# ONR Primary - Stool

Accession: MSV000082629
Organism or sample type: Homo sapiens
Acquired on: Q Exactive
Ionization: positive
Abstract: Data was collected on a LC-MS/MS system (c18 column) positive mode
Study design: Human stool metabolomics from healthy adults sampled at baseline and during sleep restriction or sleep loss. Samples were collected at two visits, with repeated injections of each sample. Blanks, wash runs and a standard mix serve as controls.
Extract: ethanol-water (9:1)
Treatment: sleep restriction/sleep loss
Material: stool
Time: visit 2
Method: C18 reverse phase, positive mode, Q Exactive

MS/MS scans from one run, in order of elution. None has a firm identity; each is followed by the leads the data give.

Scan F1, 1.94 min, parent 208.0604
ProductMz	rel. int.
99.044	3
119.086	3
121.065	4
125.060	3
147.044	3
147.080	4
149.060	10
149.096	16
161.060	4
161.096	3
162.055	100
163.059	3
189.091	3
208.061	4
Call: Ion C10H10NO4+, likely [M+H]+ of C10H9NO4; structure open. (p = 0.74).
Annotated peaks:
  m/z 149.060 C9H9O2+ (CHNO2 lost)
  m/z 162.055 C9H8NO2+ (CH2O2 lost)
  m/z 208.061 C10H10NO4+ precursor

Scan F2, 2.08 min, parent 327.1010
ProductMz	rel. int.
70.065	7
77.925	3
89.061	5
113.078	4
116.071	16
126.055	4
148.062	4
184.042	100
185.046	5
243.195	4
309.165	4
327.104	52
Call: Fragments with one fitting formula: 116.071 C5H10NO2+, 70.065 C4H8N+. No formula scored well. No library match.

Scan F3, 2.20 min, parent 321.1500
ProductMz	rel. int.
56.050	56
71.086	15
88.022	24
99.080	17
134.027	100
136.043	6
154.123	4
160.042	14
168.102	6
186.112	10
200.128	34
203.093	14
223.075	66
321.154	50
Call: Fragments with one fitting formula: 99.080 C6H11O+, 71.086 C5H11+, 56.050 C3H6N+. No formula scored well. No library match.

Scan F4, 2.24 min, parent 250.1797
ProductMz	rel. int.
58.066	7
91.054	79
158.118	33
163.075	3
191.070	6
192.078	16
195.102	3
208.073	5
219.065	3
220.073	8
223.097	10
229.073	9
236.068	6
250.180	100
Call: Ion formula C15H24NO2+; adduct and structure open. This scan alone may not settle the call. (p = 0.97).
Annotated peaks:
  m/z 58.066 C3H8N+
  m/z 91.054 C7H7+
  m/z 158.118 C8H16NO2+ (C7H8 lost)
  m/z 163.075 C10H11O2+ (C5H13N lost)
  m/z 250.180 C15H24NO2+ precursor

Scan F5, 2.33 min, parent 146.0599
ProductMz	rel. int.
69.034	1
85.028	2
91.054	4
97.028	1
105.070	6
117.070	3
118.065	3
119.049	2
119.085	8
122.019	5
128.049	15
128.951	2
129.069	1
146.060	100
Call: Ion formula C9H8NO+; adduct and structure open.

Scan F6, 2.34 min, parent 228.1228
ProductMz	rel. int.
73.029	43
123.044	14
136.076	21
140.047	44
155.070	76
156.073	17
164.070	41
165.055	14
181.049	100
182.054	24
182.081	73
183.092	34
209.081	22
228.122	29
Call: Tentative composition C11H18NO4+. (p = 0.75).
Annotated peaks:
  m/z 73.029 C3H5O2+
  m/z 123.044 C7H7O2+
  m/z 136.076 C8H10NO+ (C3H8O3 lost)
  m/z 140.047 C7H8O3+•
  m/z 155.070 C8H11O3+ (C3H7NO lost)
  m/z 164.070 C9H10NO2+ (C2H8O2 lost)
  m/z 165.055 C9H9O3+ (C2H9NO lost)
  m/z 182.081 C9H12NO3+ (C2H6O lost)
  m/z 228.122 C11H18NO4+ precursor

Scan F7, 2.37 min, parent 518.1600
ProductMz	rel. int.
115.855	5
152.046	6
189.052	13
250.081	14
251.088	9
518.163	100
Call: Ion C23H29NNaO11+, likely [M+Na]+ of C23H29NO11; structure open. This ion alone may not settle the call. (p = 0.83).
Annotated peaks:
  m/z 152.046 C8H8O3+•
  m/z 189.052 C9H10NaO3+
  m/z 250.081 C11H15NaO5+•
  m/z 518.163 C23H29NNaO11+ precursor

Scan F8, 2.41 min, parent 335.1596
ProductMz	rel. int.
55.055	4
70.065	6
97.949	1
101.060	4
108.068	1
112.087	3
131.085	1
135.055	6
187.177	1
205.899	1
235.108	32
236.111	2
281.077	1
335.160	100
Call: Candidate ion formulas, none certain: C17H23N2O5+ (score 0.76, explains 69%). If right, neutral C17H22N2O5, [M+H]+. Assuming C17H23N2O5+: fragments: 235.108 C12H15N2O3+, 135.055 C7H7N2O+, 101.060 C5H9O2+, 70.065 C4H8N+, 55.055 C4H7+. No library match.

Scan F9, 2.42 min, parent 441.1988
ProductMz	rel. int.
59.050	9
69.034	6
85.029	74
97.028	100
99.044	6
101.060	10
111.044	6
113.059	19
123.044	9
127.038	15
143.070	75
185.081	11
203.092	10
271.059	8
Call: Fragments with one fitting formula: 143.070 C7H11O3+, 123.044 C7H7O2+, 113.059 C6H9O2+, 111.044 C6H7O2+, 101.060 C5H9O2+, 99.044 C5H7O2+, 97.028 C5H5O2+, 85.029 C4H5O2+, 69.034 C4H5O+, 59.050 C3H7O+. No formula scored well. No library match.

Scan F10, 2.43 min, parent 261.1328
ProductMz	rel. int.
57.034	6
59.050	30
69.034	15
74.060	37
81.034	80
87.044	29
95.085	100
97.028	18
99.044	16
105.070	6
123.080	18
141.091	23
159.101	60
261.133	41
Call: Tentative composition C12H21O6+. (p = 0.51).
Annotated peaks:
  m/z 57.034 C3H5O+
  m/z 59.050 C3H7O+
  m/z 69.034 C4H5O+
  m/z 81.034 C5H5O+
  m/z 87.044 C4H7O2+
  m/z 95.085 C7H11+
  m/z 97.028 C5H5O2+
  m/z 99.044 C5H7O2+
  m/z 105.070 C8H9+
  m/z 123.080 C8H11O+
  m/z 141.091 C8H13O2+
  m/z 159.101 C8H15O3+
  m/z 261.133 C12H21O6+ precursor

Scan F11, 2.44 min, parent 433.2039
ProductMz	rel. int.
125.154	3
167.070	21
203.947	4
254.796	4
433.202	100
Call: Ion C18H34NaO10+, likely [M+Na]+ of C18H34O10; structure open. This ion alone may not settle the call. (p = 0.82).
Annotated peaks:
  m/z 167.070 C9H11O3+
  m/z 433.202 C18H34NaO10+ precursor

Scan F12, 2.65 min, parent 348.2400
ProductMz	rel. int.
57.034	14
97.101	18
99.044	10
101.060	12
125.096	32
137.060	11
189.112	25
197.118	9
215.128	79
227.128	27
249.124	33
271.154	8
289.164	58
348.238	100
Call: Fragments with one fitting formula: 125.096 C8H13O+, 101.060 C5H9O2+, 99.044 C5H7O2+, 97.101 C7H13+, 57.034 C3H5O+. No formula scored well. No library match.

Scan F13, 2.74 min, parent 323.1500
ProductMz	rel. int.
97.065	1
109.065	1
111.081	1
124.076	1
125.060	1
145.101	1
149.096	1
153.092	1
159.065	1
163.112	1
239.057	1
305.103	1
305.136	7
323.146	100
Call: Fragments with one fitting formula: 163.112 C11H15O+, 159.065 C7H11O4+, 153.092 C9H13O2+, 149.096 C10H13O+, 145.101 C11H13+, 125.060 C7H9O2+, 124.076 C7H10NO+, 111.081 C7H11O+, 109.065 C7H9O+, 97.065 C6H9O+. No formula scored well. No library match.

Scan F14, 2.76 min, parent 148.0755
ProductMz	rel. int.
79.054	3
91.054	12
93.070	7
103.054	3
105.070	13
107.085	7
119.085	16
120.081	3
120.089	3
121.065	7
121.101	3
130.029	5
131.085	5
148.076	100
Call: Ion formula C9H10NO+; adduct and structure open. (p = 0.99).
Annotated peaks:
  m/z 79.054 C6H7+ (C3H3NO lost)
  m/z 91.054 C7H7+ (C2H3NO lost)
  m/z 93.070 C7H9+ (C2HNO lost)
  m/z 103.054 C8H7+ (CH3NO lost)
  m/z 105.070 C8H9+ (HNCO lost)
  m/z 120.081 C8H10N+ (CO lost)
  m/z 121.065 C8H9O+ (HCN lost)
  m/z 148.076 C9H10NO+ precursor

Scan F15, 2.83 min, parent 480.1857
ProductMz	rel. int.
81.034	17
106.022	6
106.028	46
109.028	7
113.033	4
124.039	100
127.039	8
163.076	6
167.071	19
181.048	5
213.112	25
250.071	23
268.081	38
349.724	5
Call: Ion C23H30NO10+, likely [M+H]+ of C23H29NO10; structure open. (p = 0.85).
Annotated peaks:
  m/z 81.034 C5H5O+
  m/z 106.028 C6H4NO+
  m/z 109.028 C6H5O2+
  m/z 124.039 C6H6NO2+
  m/z 127.039 C6H7O3+
  m/z 163.076 C10H11O2+
  m/z 167.071 C9H11O3+
  m/z 213.112 C11H17O4+
  m/z 250.071 C12H12NO5+
  m/z 268.081 C12H14NO6+

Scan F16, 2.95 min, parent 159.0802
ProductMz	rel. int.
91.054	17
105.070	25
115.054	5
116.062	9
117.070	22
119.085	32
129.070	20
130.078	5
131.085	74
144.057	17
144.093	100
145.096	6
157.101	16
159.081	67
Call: Ion formula C11H11O+; adduct and structure open. (p = 0.99).
Annotated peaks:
  m/z 91.054 C7H7+ (C4H4O lost)
  m/z 105.070 C8H9+ (C3H2O lost)
  m/z 115.054 C9H7+ (C2H4O lost)
  m/z 117.070 C9H9+ (C2H2O lost)
  m/z 129.070 C10H9+ (CH2O lost)
  m/z 131.085 C10H11+ (CO lost)
  m/z 144.057 C10H8O+•
  m/z 159.081 C11H11O+ precursor

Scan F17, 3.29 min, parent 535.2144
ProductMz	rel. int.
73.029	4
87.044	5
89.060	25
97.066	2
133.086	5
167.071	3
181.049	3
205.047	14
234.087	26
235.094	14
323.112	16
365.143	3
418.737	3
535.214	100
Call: Tentative composition C25H36NaO11+. (p = 0.79).
Annotated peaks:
  m/z 73.029 C3H5O2+
  m/z 87.044 C4H7O2+
  m/z 89.060 C4H9O2+
  m/z 97.066 C6H9O+
  m/z 133.086 C6H13O3+
  m/z 181.049 C9H9O4+
  m/z 205.047 C9H10NaO4+
  m/z 234.087 C11H15NaO4+•
  m/z 235.094 C11H16NaO4+
  m/z 323.112 C16H19O7+
  m/z 365.143 C15H25O10+
  m/z 535.214 C25H36NaO11+ precursor

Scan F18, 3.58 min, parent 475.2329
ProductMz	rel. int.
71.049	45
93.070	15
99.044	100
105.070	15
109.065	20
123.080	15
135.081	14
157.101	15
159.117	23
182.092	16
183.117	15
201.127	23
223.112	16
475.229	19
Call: Tentative composition C26H35O8+. (p = 0.81).
Annotated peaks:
  m/z 71.049 C4H7O+
  m/z 93.070 C7H9+
  m/z 99.044 C5H7O2+
  m/z 105.070 C8H9+
  m/z 109.065 C7H9O+
  m/z 123.080 C8H11O+
  m/z 135.081 C9H11O+
  m/z 157.101 C12H13+
  m/z 159.117 C12H15+
  m/z 183.117 C14H15+
  m/z 201.127 C14H17O+
  m/z 223.112 C16H15O+
  m/z 475.229 C26H35O8+ precursor

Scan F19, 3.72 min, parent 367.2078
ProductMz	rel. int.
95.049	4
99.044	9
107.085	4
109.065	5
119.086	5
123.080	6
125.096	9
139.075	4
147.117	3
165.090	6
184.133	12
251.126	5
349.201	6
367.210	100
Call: Tentative composition C18H32NaO6+. This scan alone may not settle the call. (p = 0.71).
Annotated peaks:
  m/z 95.049 C6H7O+
  m/z 99.044 C5H7O2+
  m/z 107.085 C8H11+
  m/z 109.065 C7H9O+
  m/z 119.086 C9H11+
  m/z 123.080 C8H11O+
  m/z 125.096 C8H13O+
  m/z 139.075 C8H11O2+
  m/z 147.117 C11H15+
  m/z 251.126 C12H20NaO4+
  m/z 367.210 C18H32NaO6+ precursor

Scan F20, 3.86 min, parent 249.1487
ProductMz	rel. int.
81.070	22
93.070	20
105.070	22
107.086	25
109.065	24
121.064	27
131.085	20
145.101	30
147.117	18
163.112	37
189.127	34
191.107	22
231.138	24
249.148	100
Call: Tentative composition C15H21O3+. This scan alone may not settle the call. (p = 0.55).
Annotated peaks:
  m/z 81.070 C6H9+
  m/z 93.070 C7H9+
  m/z 105.070 C8H9+
  m/z 107.086 C8H11+
  m/z 109.065 C7H9O+
  m/z 121.064 C8H9O+
  m/z 131.085 C10H11+
  m/z 145.101 C11H13+
  m/z 147.117 C11H15+
  m/z 163.112 C11H15O+ (C4H6O2 lost)
  m/z 189.127 C13H17O+ (C2H4O2 lost)
  m/z 191.107 C12H15O2+ (C3H6O lost)
  m/z 231.138 C15H19O2+ (H2O lost)
  m/z 249.148 C15H21O3+ precursor

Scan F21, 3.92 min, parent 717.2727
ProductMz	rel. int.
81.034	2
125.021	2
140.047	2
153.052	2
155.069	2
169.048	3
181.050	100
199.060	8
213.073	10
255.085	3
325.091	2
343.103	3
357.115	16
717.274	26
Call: Tentative composition C34H46NaO15+. This ion alone may not settle the call. (p = 0.76).
Annotated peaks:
  m/z 181.050 C9H9O4+
  m/z 199.060 C9H11O5+
  m/z 213.073 C8H14NaO5+
  m/z 357.115 C14H22NaO9+
  m/z 717.274 C34H46NaO15+ precursor

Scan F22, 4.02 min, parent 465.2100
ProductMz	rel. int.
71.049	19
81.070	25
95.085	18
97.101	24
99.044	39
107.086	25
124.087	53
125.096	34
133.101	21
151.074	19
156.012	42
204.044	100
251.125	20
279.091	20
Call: Fragments with one fitting formula: 133.101 C10H13+, 125.096 C8H13O+, 124.087 C6H10N3+, 107.086 C8H11+, 99.044 C5H7O2+, 97.101 C7H13+, 95.085 C7H11+, 81.070 C6H9+, 71.049 C4H7O+. No formula scored well. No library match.

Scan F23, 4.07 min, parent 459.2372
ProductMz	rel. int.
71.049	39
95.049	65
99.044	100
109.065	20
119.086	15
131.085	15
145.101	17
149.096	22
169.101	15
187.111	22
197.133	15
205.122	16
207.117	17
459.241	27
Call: Tentative composition C26H35O7+. (p = 0.79).
Annotated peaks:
  m/z 71.049 C4H7O+
  m/z 95.049 C6H7O+
  m/z 99.044 C5H7O2+
  m/z 109.065 C7H9O+
  m/z 119.086 C9H11+
  m/z 131.085 C10H11+
  m/z 145.101 C11H13+
  m/z 149.096 C10H13O+
  m/z 169.101 C13H13+
  m/z 187.111 C13H15O+
  m/z 197.133 C15H17+
  m/z 205.122 C13H17O2+
  m/z 207.117 C16H15+
  m/z 459.241 C26H35O7+ precursor

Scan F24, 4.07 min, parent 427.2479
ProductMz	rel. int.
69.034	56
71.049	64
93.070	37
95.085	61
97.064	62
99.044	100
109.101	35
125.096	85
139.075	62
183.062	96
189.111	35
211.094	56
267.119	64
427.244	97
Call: Fragments with one fitting formula: 109.101 C8H13+, 99.044 C5H7O2+, 97.064 C6H9O+, 95.085 C7H11+, 93.070 C7H9+, 71.049 C4H7O+, 69.034 C4H5O+. No formula scored well. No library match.

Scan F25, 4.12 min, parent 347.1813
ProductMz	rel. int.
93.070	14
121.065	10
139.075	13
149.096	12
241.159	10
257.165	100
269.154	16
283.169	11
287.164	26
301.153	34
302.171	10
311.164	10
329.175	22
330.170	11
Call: Fragments with one fitting formula: 149.096 C10H13O+, 121.065 C8H9O+, 93.070 C7H9+. No formula scored well. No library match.

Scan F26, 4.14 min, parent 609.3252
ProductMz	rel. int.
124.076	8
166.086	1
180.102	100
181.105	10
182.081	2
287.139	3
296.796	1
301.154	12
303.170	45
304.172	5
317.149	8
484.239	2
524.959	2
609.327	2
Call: Tentative composition C33H45N4O7+. (p = 0.87).
Annotated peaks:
  m/z 124.076 C7H10NO+
  m/z 180.102 C10H14NO2+
  m/z 301.154 C17H21N2O3+
  m/z 303.170 C17H23N2O3+
  m/z 317.149 C17H21N2O4+
  m/z 609.327 C33H45N4O7+ precursor

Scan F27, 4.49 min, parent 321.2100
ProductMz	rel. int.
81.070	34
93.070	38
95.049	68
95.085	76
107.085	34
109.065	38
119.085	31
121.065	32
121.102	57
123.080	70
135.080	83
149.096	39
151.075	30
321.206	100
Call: Fragments with one fitting formula: 121.102 C9H13+, 121.065 C8H9O+, 119.085 C9H11+, 109.065 C7H9O+, 107.085 C8H11+, 95.085 C7H11+, 95.049 C6H7O+, 93.070 C7H9+, 81.070 C6H9+. Candidate ion formulas, none certain: C16H33O4S+ (score 0.25, explains 92%). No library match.

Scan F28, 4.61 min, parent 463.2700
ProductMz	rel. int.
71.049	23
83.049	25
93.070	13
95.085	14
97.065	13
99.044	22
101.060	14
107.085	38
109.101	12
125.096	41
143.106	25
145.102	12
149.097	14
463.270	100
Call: Fragments with one fitting formula: 149.097 C10H13O+, 145.102 C11H13+, 143.106 C8H15O2+, 125.096 C8H13O+, 109.101 C8H13+, 107.085 C8H11+, 101.060 C5H9O2+, 99.044 C5H7O2+, 97.065 C6H9O+, 95.085 C7H11+, 93.070 C7H9+, 83.049 C5H7O+, 71.049 C4H7O+. Candidate ion formulas, none certain: C27H35N4O3+ (score 0.46, explains 100%); C26H39O7+ (score 0.12, explains 100%). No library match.

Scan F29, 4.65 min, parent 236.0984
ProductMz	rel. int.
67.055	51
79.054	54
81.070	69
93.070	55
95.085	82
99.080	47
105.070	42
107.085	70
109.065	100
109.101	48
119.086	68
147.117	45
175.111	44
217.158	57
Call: Fragments with one fitting formula: 99.080 C6H11O+. No formula scored well. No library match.
